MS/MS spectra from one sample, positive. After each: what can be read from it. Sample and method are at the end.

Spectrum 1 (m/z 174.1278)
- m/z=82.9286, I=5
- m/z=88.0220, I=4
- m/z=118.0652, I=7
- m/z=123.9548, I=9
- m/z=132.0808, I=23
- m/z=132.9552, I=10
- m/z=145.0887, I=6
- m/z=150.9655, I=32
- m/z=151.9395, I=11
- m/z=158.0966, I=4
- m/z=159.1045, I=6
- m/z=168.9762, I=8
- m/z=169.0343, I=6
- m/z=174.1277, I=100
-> Composition C12H16N+; not identified further. tR 8.1 min.

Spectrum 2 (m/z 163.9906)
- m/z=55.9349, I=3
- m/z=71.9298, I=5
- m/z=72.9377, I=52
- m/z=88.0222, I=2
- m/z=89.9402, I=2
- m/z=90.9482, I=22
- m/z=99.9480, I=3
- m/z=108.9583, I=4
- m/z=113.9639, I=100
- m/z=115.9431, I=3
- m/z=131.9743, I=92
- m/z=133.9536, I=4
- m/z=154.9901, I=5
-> Likely inorganic or metal-containing ion. tR 8.1 min.

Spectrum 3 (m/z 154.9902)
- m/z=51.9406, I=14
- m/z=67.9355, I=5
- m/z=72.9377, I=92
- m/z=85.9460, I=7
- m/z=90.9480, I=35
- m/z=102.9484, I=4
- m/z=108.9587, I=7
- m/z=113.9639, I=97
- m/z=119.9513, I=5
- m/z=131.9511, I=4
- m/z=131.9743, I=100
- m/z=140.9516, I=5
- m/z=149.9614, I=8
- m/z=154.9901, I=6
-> Likely inorganic or metal-containing ion. tR 8.1 min.

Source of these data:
Instrument: Q Exactive HF
Run type: blank
Title: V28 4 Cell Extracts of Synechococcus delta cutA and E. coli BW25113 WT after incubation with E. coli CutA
